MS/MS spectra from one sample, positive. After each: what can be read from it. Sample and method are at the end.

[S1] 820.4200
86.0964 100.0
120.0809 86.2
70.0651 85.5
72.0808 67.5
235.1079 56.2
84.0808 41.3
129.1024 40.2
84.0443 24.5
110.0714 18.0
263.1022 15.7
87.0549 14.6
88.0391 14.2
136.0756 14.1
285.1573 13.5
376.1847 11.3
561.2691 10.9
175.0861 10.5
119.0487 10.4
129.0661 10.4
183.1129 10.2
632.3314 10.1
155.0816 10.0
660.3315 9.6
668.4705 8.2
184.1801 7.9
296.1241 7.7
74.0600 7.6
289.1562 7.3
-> By mass alone: 155.0816 C7H11N2O2+, 136.0756 C8H10NO+, 129.1024 C6H13N2O+, 129.0661 C5H9N2O2+, 120.0809 C8H10N+, 110.0714 C5H8N3+, 88.0391 C3H6NO2+, 87.0549 C3H7N2O+, 86.0964 C5H12N+, 84.0808 C5H10N+, 84.0443 C4H6NO+, 74.0600 C3H8NO+, 72.0808 C4H10N+, 70.0651 C4H8N+. Often a marker: 120.0809 (phenylalanine immonium), 110.0714 (histidine immonium), 86.0964 (leucine or isoleucine immonium); isomers are possible. Retention 4.3 min.

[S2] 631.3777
631.3771 100.0 C27H51N8O9+ precursor
86.0963 92.5 C5H12N+
70.0651 39.3 C4H8N+
175.1185 16.1 C6H15N4O2+
84.0444 14.0 C4H6NO+
199.1801 12.2 C11H23N2O+
84.0808 11.8 C5H10N+
116.0706 10.7 C5H10NO2+
72.0807 9.2 C4H10N+
158.0925 8.0 C6H12N3O2+
129.1026 7.4 C6H13N2O+
203.1028 7.2 C8H15N2O4+
102.0551 6.6 C4H8NO2+
115.0868 6.4 C5H11N2O+
74.0600 6.3 C3H8NO+
60.0558 5.5
227.1753 4.9 C12H23N2O2+
231.0975 4.9 C9H15N2O5+
69.0699 4.5 C5H9+
112.0872 4.2 C5H10N3+
197.1289 3.9 C10H17N2O2+
130.0863 3.7 C6H12NO2+
213.0862 3.5
269.1254 3.4
113.0713 3.2
140.0704 3.2
154.0616 3.2
101.0710 2.9
215.1403 2.8
388.1832 2.8
56.0497 2.4
342.1755 2.1
147.1121 2.1
129.0662 2.1
216.9077 2.1
244.1281 2.1
-> Likely formula C27H50N8O9 ([M+H]+, ion C27H51N8O9+). Class: Polypeptides. Retention 3.2 min.

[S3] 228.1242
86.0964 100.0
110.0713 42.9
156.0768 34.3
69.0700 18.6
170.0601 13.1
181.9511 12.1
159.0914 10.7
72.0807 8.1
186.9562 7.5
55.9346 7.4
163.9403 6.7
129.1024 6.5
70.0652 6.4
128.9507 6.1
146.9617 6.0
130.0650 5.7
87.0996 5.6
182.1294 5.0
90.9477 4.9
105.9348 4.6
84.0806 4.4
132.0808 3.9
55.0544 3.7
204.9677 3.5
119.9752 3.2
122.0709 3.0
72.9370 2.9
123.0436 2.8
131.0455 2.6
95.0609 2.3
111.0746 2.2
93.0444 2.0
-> By mass alone: 159.0914 C10H11N2+, 86.0964 C5H12N+, 72.0807 C4H10N+, 70.0652 C4H8N+, 69.0700 C5H9+. Often a marker: 86.0964 (leucine or isoleucine immonium); isomers are possible. Retention 3.2 min.

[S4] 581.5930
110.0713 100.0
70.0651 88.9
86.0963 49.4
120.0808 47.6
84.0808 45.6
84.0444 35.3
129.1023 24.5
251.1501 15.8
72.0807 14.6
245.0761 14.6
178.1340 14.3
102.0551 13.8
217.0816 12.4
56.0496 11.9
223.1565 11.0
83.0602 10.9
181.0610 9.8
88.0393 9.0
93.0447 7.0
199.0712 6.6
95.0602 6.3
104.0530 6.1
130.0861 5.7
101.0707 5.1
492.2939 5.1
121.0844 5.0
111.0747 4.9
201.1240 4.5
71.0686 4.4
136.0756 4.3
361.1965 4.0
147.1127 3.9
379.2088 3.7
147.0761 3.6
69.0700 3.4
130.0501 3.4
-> By mass alone: 130.0861 C6H12NO2+, 129.1023 C6H13N2O+, 120.0808 C8H10N+, 110.0713 C5H8N3+, 102.0551 C4H8NO2+, 101.0707 C4H9N2O+, 95.0602 C5H7N2+, 93.0447 C5H5N2+, 88.0393 C3H6NO2+, 86.0963 C5H12N+, 84.0808 C5H10N+, 84.0444 C4H6NO+, 83.0602 C4H7N2+, 72.0807 C4H10N+, 70.0651 C4H8N+, 56.0496 C3H6N+. Often a marker: 120.0808 (phenylalanine immonium), 110.0713 (histidine immonium), 86.0963 (leucine or isoleucine immonium); isomers are possible. Retention 3.6 min.

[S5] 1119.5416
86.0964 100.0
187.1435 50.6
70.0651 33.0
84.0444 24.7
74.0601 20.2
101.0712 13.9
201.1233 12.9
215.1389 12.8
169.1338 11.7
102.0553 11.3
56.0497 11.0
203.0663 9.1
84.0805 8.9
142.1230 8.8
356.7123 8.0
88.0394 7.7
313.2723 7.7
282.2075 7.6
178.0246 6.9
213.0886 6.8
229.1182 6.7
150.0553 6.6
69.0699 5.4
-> By mass alone: 169.1338 C9H17N2O+, 142.1230 C8H16NO+, 102.0553 C4H8NO2+, 101.0712 C4H9N2O+, 88.0394 C3H6NO2+, 86.0964 C5H12N+, 84.0805 C5H10N+, 84.0444 C4H6NO+, 74.0601 C3H8NO+, 70.0651 C4H8N+, 69.0699 C5H9+, 56.0497 C3H6N+. Often a marker: 86.0964 (leucine or isoleucine immonium), 84.0444 (glutamate or glutamine fragment), 70.0651 (proline immonium); isomers are possible. Retention 4.3 min.

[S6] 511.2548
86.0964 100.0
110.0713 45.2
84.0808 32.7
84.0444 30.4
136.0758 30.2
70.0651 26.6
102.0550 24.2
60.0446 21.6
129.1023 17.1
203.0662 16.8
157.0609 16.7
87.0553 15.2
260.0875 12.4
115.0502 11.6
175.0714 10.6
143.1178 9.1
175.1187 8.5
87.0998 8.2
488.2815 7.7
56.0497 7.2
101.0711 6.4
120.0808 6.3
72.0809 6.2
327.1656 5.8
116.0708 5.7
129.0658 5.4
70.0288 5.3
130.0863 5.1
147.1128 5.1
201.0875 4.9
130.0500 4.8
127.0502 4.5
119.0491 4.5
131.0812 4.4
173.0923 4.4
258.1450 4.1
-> Tentative formulas, best first: C27H35N4O6+, score 0.18. By mass alone: 157.0609 C6H9N2O3+, 147.1128 C6H15N2O2+, 143.1178 C7H15N2O+, 136.0758 C8H10NO+, 130.0863 C6H12NO2+, 129.1023 C6H13N2O+, 129.0658 C5H9N2O2+, 120.0808 C8H10N+, 116.0708 C5H10NO2+, 115.0502 C4H7N2O2+, 110.0713 C5H8N3+, 102.0550 C4H8NO2+, 101.0711 C4H9N2O+, 87.0553 C3H7N2O+, 86.0964 C5H12N+, 84.0808 C5H10N+, 84.0444 C4H6NO+, 72.0809 C4H10N+, 70.0651 C4H8N+, 70.0288 C3H4NO+, 60.0446 C2H6NO+, 56.0497 C3H6N+. Often a marker: 136.0758 (tyrosine immonium), 110.0713 (histidine immonium), 86.0964 (leucine or isoleucine immonium); isomers are possible. Retention 3.5 min.

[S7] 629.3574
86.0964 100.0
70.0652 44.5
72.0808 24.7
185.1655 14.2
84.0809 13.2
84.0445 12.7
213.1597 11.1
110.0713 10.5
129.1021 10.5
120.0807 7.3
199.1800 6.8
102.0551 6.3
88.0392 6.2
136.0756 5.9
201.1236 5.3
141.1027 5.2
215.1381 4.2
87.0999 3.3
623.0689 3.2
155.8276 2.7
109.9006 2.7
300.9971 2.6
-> By mass alone: 141.1027 C7H13N2O+, 136.0756 C8H10NO+, 129.1021 C6H13N2O+, 120.0807 C8H10N+, 110.0713 C5H8N3+, 102.0551 C4H8NO2+, 88.0392 C3H6NO2+, 86.0964 C5H12N+, 84.0809 C5H10N+, 84.0445 C4H6NO+, 72.0808 C4H10N+, 70.0652 C4H8N+. Often a marker: 86.0964 (leucine or isoleucine immonium), 70.0652 (proline immonium); isomers are possible. Retention 4.2 min.

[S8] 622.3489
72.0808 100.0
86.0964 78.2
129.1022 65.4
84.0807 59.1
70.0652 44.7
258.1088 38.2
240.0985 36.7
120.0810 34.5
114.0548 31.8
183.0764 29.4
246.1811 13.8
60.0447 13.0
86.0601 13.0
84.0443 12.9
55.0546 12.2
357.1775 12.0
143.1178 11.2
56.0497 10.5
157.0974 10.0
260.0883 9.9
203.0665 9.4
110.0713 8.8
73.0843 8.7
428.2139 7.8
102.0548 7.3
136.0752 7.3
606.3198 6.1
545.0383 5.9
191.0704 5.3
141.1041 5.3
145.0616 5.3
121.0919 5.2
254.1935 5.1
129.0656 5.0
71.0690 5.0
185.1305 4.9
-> Tentative formulas, best first: C35H48N3O7+, score 0.18. By mass alone: 157.0974 C7H13N2O2+, 143.1178 C7H15N2O+, 129.1022 C6H13N2O+, 129.0656 C5H9N2O2+, 120.0810 C8H10N+, 114.0548 C5H8NO2+, 110.0713 C5H8N3+, 102.0548 C4H8NO2+, 86.0964 C5H12N+, 86.0601 C4H8NO+, 84.0807 C5H10N+, 84.0443 C4H6NO+, 72.0808 C4H10N+, 70.0652 C4H8N+, 60.0447 C2H6NO+, 56.0497 C3H6N+, 55.0546 C4H7+. Often a marker: 120.0810 (phenylalanine immonium), 86.0964 (leucine or isoleucine immonium), 84.0807 (lysine or pipecolate immonium); isomers are possible. Retention 4.4 min.

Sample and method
Species: Mus musculus
Acquired on: Q Exactive
Sample metadata: material: cecum; extract: 70% methanol
Project: BAAT knockout mouse metabolome
